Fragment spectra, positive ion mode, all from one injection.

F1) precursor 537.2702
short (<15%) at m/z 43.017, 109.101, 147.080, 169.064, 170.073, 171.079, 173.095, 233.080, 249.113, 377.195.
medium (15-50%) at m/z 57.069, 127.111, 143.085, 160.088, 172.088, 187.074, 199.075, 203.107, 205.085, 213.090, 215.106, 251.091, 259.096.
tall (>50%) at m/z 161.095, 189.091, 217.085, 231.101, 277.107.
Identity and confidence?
C28H41O10+; most likely C28H40O10 as [M+H]+. No structure assigned. (p = 0.85). Elutes at 236 s.
Annotated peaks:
43.017 = C2H3O+
57.069 = C4H9+
109.101 = C8H13+
127.111 = C8H15O+
143.085 = C11H11+
147.080 = C10H11O+
160.088 = C11H12O+•
161.095 = C11H13O+
169.064 = C12H9O+
171.079 = C12H11O+
172.088 = C12H12O+•
173.095 = C12H13O+
187.074 = C12H11O2+
189.091 = C12H13O2+
199.075 = C13H11O2+
203.107 = C13H15O2+
205.085 = C12H13O3+
213.090 = C14H13O2+
215.106 = C14H15O2+
217.085 = C13H13O3+
231.101 = C14H15O3+
233.080 = C13H13O4+
249.113 = C14H17O4+
251.091 = C13H15O5+
259.096 = C15H15O4+
277.107 = C15H17O5+
377.195 = C21H29O6+

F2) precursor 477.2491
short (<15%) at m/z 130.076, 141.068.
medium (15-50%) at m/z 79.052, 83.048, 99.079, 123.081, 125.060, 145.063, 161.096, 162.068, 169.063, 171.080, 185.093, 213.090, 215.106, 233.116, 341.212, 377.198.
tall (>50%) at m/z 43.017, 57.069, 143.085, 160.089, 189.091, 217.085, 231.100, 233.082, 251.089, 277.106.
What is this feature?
Best ion formula, uncertain: C26H37O8+. May be an in-source fragment. (p = 0.89). Elutes at 237 s.
Annotated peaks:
43.017 = C2H3O+
57.069 = C4H9+
125.060 = C7H9O2+
143.085 = C11H11+
160.089 = C11H12O+•
161.096 = C11H13O+
162.068 = C10H10O2+•
171.080 = C12H11O+
189.091 = C12H13O2+
213.090 = C14H13O2+
215.106 = C14H15O2+
217.085 = C13H13O3+
233.116 = C14H17O3+
277.106 = C15H17O5+
341.212 = C22H29O3+

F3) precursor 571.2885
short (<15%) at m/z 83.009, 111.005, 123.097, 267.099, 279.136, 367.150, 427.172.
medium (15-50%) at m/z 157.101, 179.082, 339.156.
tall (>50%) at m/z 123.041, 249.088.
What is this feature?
C30H44NaO9+; most likely C30H44O9 as [M+Na]+. No structure assigned. (p = 0.73). Elutes at 238 s.
Candidates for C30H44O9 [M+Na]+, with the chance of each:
49% CC=C(C)C(=O)OC1C(C)=C2C(C1OC(=O)CCCCCCC)C(C)(OC(C)=O)CCC1(O)C(C)C(=O)OC21
51% other
Annotated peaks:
83.009 = C2H4NaO2+
111.005 = C3H4NaO3+
123.041 = C5H8NaO2+
157.101 = C12H13+
249.088 = C15H14NaO2+
267.099 = C15H16NaO3+
279.136 = C17H20NaO2+
339.156 = C19H24NaO4+
367.150 = C20H24NaO5+

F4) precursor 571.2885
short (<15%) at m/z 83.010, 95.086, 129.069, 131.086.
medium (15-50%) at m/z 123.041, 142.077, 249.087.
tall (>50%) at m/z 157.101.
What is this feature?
Best ion formula, uncertain: C30H44NaO9+. This scan alone may not settle the call. (p = 0.72). Elutes at 238 s.
Candidates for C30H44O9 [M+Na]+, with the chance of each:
31% CC=C(C)C(=O)OC1C(C)=C2C(C1OC(=O)CCCCCCC)C(C)(OC(C)=O)CCC1(O)C(C)C(=O)OC21
69% other
Annotated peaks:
83.010 = C2H4NaO2+
123.041 = C5H8NaO2+
129.069 = C10H9+
142.077 = C11H10+•
157.101 = C12H13+
249.087 = C15H14NaO2+

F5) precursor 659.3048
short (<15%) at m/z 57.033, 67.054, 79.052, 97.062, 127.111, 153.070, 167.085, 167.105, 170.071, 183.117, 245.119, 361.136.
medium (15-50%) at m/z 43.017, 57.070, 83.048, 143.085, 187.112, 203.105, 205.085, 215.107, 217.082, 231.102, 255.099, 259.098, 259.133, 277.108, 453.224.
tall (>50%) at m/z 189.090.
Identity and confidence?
C33H48NaO12+; most likely C33H48O12 as [M+Na]+. No structure assigned. This scan alone may not settle the call. (p = 0.78). Elutes at 238 s.
Candidates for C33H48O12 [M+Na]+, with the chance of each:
8% CC=C(C)C(=O)OC1C(C)=C2C(C1OC(=O)CCCCCC)C(C)(OC(C)=O)CC(OC(=O)CCC)C1(O)C2OC(=O)C1(C)O (in silico)
6% CC=C(C)C(=O)OC1C(C)=C2C(C1OC(=O)CCCCCCC)C(C)(OC(C)=O)CC(OC(=O)CC)C1(O)C2OC(=O)C1(C)O
4% CC=C(C)C(=O)OC1C(C)=C2C(C1OC(=O)CCCCC)C(C)(OC(C)=O)CC(OC(=O)CCC)C1(O)C2OC2OCOC21C
82% other
Annotated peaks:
43.017 = C2H3O+
57.033 = C3H5O+
57.070 = C4H9+
67.054 = C5H7+
83.048 = C5H7O+
97.062 = C4H10NaO+
127.111 = C8H15O+
143.085 = C11H11+
153.070 = C12H9+
167.085 = C13H11+
170.071 = C12H10O+•
183.117 = C14H15+
187.112 = C13H15O+
189.090 = C12H13O2+
203.105 = C13H15O2+
205.085 = C12H13O3+
215.107 = C14H15O2+
217.082 = C11H14NaO3+
255.099 = C14H16NaO3+
259.133 = C16H19O3+

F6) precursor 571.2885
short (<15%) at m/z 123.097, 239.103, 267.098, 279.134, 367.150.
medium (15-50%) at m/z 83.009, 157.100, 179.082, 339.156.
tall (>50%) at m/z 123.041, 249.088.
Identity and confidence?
C30H44NaO9+; most likely C30H44O9 as [M+Na]+. No structure assigned. (p = 0.73). Elutes at 239 s.
Candidates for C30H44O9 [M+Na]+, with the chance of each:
49% CC=C(C)C(=O)OC1C(C)=C2C(C1OC(=O)CCCCCCC)C(C)(OC(C)=O)CCC1(O)C(C)C(=O)OC21
51% other
Annotated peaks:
83.009 = C2H4NaO2+
123.041 = C5H8NaO2+
157.100 = C12H13+
249.088 = C15H14NaO2+
267.098 = C15H16NaO3+
367.150 = C20H24NaO5+

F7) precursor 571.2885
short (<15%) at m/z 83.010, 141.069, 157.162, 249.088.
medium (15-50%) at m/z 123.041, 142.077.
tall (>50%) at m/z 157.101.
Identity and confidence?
Best ion formula, uncertain: C30H44NaO9+. This scan alone may not settle the call. (p = 0.72). Elutes at 239 s.
Candidates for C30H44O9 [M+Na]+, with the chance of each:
31% CC=C(C)C(=O)OC1C(C)=C2C(C1OC(=O)CCCCCCC)C(C)(OC(C)=O)CCC1(O)C(C)C(=O)OC21
69% other
Annotated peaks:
83.010 = C2H4NaO2+
123.041 = C5H8NaO2+
142.077 = C11H10+•
157.101 = C12H13+
249.088 = C15H14NaO2+

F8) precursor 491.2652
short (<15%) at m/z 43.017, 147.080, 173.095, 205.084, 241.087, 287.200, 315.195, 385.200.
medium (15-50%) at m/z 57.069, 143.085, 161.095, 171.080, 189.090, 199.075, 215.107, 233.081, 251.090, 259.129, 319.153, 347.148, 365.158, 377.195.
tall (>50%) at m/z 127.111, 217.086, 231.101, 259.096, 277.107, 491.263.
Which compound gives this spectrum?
C27H39O8+; most likely C27H38O8 as [M+H]+. No structure assigned. This scan alone may not settle the call. (p = 0.76). Elutes at 244 s.
Annotated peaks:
43.017 = C2H3O+
57.069 = C4H9+
127.111 = C8H15O+
143.085 = C11H11+
147.080 = C10H11O+
161.095 = C11H13O+
171.080 = C12H11O+
173.095 = C12H13O+
189.090 = C12H13O2+
199.075 = C13H11O2+
205.084 = C12H13O3+
217.086 = C13H13O3+
231.101 = C14H15O3+
233.081 = C13H13O4+
251.090 = C13H15O5+
259.096 = C15H15O4+
277.107 = C15H17O5+
287.200 = C19H27O2+
315.195 = C20H27O3+
319.153 = C18H23O5+
347.148 = C19H23O6+
365.158 = C19H25O7+
377.195 = C21H29O6+
385.200 = C23H29O5+
491.263 = C27H39O8+ precursor

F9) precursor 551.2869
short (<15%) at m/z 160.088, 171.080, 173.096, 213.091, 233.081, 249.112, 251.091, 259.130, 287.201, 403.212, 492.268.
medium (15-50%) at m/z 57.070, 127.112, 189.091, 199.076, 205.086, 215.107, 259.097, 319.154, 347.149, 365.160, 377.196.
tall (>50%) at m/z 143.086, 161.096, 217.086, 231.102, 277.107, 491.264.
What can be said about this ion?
C29H43O10+; most likely C29H42O10 as [M+H]+. No structure assigned. (p = 0.79). Elutes at 245 s.
Candidates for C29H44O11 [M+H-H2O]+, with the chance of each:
11% CCCCCCCC(=O)OC1C(O)C(C)=C2C1C(C)(OC(C)=O)CC(OC(=O)CCC)C1(O)C2OC(=O)C1(C)O
89% other
Annotated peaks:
57.070 = C4H9+
127.112 = C8H15O+
143.086 = C11H11+
161.096 = C11H13O+
171.080 = C12H11O+
173.096 = C12H13O+
189.091 = C12H13O2+
199.076 = C13H11O2+
205.086 = C12H13O3+
213.091 = C14H13O2+
215.107 = C14H15O2+
217.086 = C13H13O3+
231.102 = C14H15O3+
233.081 = C13H13O4+
249.112 = C14H17O4+
251.091 = C13H15O5+
259.097 = C15H15O4+
277.107 = C15H17O5+
287.201 = C19H27O2+
319.154 = C18H23O5+
347.149 = C19H23O6+
365.160 = C19H25O7+
377.196 = C21H29O6+
403.212 = C23H31O6+
491.264 = C27H39O8+ (loss of C2H4O2)

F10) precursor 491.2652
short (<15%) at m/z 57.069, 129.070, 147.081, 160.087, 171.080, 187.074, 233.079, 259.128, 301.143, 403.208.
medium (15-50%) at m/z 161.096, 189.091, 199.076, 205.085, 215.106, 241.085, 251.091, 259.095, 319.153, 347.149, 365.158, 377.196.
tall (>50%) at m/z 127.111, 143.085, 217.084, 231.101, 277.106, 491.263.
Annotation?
C27H39O8+; most likely C27H38O8 as [M+H]+. No structure assigned. This scan alone may not settle the call. (p = 0.76). Elutes at 246 s.
Annotated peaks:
57.069 = C4H9+
127.111 = C8H15O+
129.070 = C10H9+
143.085 = C11H11+
147.081 = C10H11O+
161.096 = C11H13O+
171.080 = C12H11O+
187.074 = C12H11O2+
189.091 = C12H13O2+
205.085 = C12H13O3+
215.106 = C14H15O2+
231.101 = C14H15O3+
241.085 = C15H13O3+
251.091 = C13H15O5+
259.095 = C15H15O4+
277.106 = C15H17O5+
301.143 = C18H21O4+
319.153 = C18H23O5+
347.149 = C19H23O6+
365.158 = C19H25O7+
377.196 = C21H29O6+
491.263 = C27H39O8+ precursor

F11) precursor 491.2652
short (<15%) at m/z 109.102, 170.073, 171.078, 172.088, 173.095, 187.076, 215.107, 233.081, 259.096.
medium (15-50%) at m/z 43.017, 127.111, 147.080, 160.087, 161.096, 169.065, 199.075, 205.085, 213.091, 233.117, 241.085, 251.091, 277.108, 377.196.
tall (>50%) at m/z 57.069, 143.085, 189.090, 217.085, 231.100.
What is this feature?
C27H39O8+; most likely C27H38O8 as [M+H]+. No structure assigned. This scan alone may not settle the call. (p = 0.76). Elutes at 246 s.
Annotated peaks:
43.017 = C2H3O+
57.069 = C4H9+
109.102 = C8H13+
127.111 = C8H15O+
143.085 = C11H11+
147.080 = C10H11O+
160.087 = C11H12O+•
161.096 = C11H13O+
169.065 = C12H9O+
170.073 = C12H10O+•
172.088 = C12H12O+•
187.076 = C12H11O2+
189.090 = C12H13O2+
199.075 = C13H11O2+
205.085 = C12H13O3+
213.091 = C14H13O2+
215.107 = C14H15O2+
217.085 = C13H13O3+
231.100 = C14H15O3+
233.081 = C13H13O4+
233.117 = C14H17O3+
241.085 = C15H13O3+
251.091 = C13H15O5+
259.096 = C15H15O4+
277.108 = C15H17O5+
377.196 = C21H29O6+

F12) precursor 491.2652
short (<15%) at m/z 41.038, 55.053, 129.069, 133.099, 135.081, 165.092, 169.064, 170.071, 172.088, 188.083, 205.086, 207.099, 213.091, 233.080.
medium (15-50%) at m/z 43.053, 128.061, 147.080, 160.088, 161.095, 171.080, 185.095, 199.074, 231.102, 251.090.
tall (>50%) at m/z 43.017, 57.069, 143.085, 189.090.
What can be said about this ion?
C27H39O8+; most likely C27H38O8 as [M+H]+. No structure assigned. (p = 0.80). Elutes at 246 s.
Annotated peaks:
41.038 = C3H5+
43.017 = C2H3O+
43.053 = C3H7+
55.053 = C4H7+
57.069 = C4H9+
128.061 = C10H8+•
129.069 = C10H9+
143.085 = C11H11+
147.080 = C10H11O+
160.088 = C11H12O+•
161.095 = C11H13O+
169.064 = C12H9O+
171.080 = C12H11O+
185.095 = C13H13O+
188.083 = C12H12O2+•
189.090 = C12H13O2+
199.074 = C13H11O2+
205.086 = C12H13O3+
213.091 = C14H13O2+
231.102 = C14H15O3+
233.080 = C13H13O4+
251.090 = C13H15O5+

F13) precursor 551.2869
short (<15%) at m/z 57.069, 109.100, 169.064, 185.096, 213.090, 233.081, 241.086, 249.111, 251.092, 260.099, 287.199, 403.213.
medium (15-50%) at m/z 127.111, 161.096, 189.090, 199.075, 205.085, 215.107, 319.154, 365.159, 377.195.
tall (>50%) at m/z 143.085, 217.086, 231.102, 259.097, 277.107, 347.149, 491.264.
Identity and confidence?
C29H43O10+; most likely C29H42O10 as [M+H]+. No structure assigned. (p = 0.78). Elutes at 247 s.
Candidates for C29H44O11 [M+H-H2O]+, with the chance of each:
11% CCCCCCCC(=O)OC1C(O)C(C)=C2C1C(C)(OC(C)=O)CC(OC(=O)CCC)C1(O)C2OC(=O)C1(C)O
89% other
Annotated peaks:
57.069 = C4H9+
109.100 = C8H13+
127.111 = C8H15O+
143.085 = C11H11+
161.096 = C11H13O+
169.064 = C12H9O+
185.096 = C13H13O+
189.090 = C12H13O2+
199.075 = C13H11O2+
205.085 = C12H13O3+
213.090 = C14H13O2+
215.107 = C14H15O2+
217.086 = C13H13O3+
231.102 = C14H15O3+
233.081 = C13H13O4+
241.086 = C15H13O3+
249.111 = C14H17O4+
259.097 = C15H15O4+
277.107 = C15H17O5+
287.199 = C19H27O2+
319.154 = C18H23O5+
347.149 = C19H23O6+
365.159 = C19H25O7+
377.195 = C21H29O6+
403.213 = C23H31O6+
491.264 = C27H39O8+ (loss of C2H4O2)

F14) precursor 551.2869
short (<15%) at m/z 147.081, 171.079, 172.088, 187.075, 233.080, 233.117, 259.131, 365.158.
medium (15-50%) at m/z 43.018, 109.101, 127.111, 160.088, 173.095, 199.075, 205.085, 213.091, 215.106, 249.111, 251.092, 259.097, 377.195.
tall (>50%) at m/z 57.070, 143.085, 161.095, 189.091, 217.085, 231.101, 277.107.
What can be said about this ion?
C29H43O10+; most likely C29H42O10 as [M+H]+. No structure assigned. (p = 0.81). Elutes at 247 s.
Candidates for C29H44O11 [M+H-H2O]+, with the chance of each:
11% CCCCCCCC(=O)OC1C(O)C(C)=C2C1C(C)(OC(C)=O)CC(OC(=O)CCC)C1(O)C2OC(=O)C1(C)O
89% other
Annotated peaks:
43.018 = C2H3O+
57.070 = C4H9+
109.101 = C8H13+
127.111 = C8H15O+
143.085 = C11H11+
147.081 = C10H11O+
160.088 = C11H12O+•
161.095 = C11H13O+
171.079 = C12H11O+
172.088 = C12H12O+•
173.095 = C12H13O+
187.075 = C12H11O2+
189.091 = C12H13O2+
199.075 = C13H11O2+
205.085 = C12H13O3+
213.091 = C14H13O2+
215.106 = C14H15O2+
217.085 = C13H13O3+
231.101 = C14H15O3+
233.080 = C13H13O4+
233.117 = C14H17O3+
249.111 = C14H17O4+
251.092 = C13H15O5+
259.097 = C15H15O4+
259.131 = C16H19O3+
277.107 = C15H17O5+
365.158 = C19H25O7+
377.195 = C21H29O6+

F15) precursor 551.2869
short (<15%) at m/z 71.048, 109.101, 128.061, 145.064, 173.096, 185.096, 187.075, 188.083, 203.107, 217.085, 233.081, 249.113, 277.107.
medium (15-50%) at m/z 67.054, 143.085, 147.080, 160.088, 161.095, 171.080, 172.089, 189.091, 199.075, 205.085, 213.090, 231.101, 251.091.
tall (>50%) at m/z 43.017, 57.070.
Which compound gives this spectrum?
Best ion formula, uncertain: C29H43O10+. (p = 0.81). Elutes at 248 s.
Annotated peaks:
43.017 = C2H3O+
57.070 = C4H9+
67.054 = C5H7+
71.048 = C4H7O+
109.101 = C8H13+
143.085 = C11H11+
145.064 = C10H9O+
147.080 = C10H11O+
160.088 = C11H12O+•
161.095 = C11H13O+
171.080 = C12H11O+
172.089 = C12H12O+•
173.096 = C12H13O+
185.096 = C13H13O+
187.075 = C12H11O2+
189.091 = C12H13O2+
199.075 = C13H11O2+
203.107 = C13H15O2+
205.085 = C12H13O3+
213.090 = C14H13O2+
217.085 = C13H13O3+
231.101 = C14H15O3+
233.081 = C13H13O4+
251.091 = C13H15O5+
277.107 = C15H17O5+

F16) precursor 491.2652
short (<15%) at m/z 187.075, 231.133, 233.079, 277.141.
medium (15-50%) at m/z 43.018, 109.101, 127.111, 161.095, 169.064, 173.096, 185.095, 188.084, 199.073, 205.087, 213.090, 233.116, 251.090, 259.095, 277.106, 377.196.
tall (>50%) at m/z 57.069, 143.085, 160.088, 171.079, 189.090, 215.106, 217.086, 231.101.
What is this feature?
C27H39O8+; most likely C27H38O8 as [M+H]+. No structure assigned. This scan alone may not settle the call. (p = 0.76). Elutes at 248 s.
Annotated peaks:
43.018 = C2H3O+
57.069 = C4H9+
109.101 = C8H13+
127.111 = C8H15O+
143.085 = C11H11+
160.088 = C11H12O+•
161.095 = C11H13O+
169.064 = C12H9O+
171.079 = C12H11O+
173.096 = C12H13O+
185.095 = C13H13O+
187.075 = C12H11O2+
189.090 = C12H13O2+
213.090 = C14H13O2+
215.106 = C14H15O2+
217.086 = C13H13O3+
231.101 = C14H15O3+
233.079 = C13H13O4+
233.116 = C14H17O3+
251.090 = C13H15O5+
259.095 = C15H15O4+
277.106 = C15H17O5+
377.196 = C21H29O6+

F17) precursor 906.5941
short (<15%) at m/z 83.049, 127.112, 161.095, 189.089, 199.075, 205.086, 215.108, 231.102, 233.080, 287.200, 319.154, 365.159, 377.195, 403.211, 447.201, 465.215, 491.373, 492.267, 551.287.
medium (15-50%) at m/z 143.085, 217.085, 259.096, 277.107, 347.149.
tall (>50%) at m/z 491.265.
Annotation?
Small ions: 143.085 C11H11+, 127.112 C8H15O+. Elutes at 252 s.

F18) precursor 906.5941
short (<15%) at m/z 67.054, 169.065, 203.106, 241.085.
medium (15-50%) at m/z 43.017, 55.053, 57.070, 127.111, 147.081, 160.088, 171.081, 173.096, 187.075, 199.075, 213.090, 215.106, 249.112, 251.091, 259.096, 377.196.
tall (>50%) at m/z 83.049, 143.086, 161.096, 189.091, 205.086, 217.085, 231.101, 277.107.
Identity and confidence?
Small ions: 143.086 C11H11+, 83.049 C5H7O+, 67.054 C5H7+, 57.070 C4H9+, 55.053 C4H7+, 43.017 C2H3O+. Elutes at 252 s.

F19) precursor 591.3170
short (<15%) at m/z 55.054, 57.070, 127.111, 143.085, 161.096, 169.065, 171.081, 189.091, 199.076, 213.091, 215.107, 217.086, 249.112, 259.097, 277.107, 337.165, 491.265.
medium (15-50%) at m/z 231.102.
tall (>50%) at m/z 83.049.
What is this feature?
Best ion formula, uncertain: C32H47O10+. (p = 0.89). Elutes at 254 s.
Annotated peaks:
55.054 = C4H7+
57.070 = C4H9+
83.049 = C5H7O+
127.111 = C8H15O+
143.085 = C11H11+
171.081 = C12H11O+
189.091 = C12H13O2+
213.091 = C14H13O2+
215.107 = C14H15O2+
217.086 = C13H13O3+
231.102 = C14H15O3+
249.112 = C14H17O4+
259.097 = C15H15O4+
277.107 = C15H17O5+
337.165 = C18H25O6+

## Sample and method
Organism: Thapsia garganica
Preparation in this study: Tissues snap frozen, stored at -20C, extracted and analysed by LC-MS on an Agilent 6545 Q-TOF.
Study: Thapsia Chemical Defense
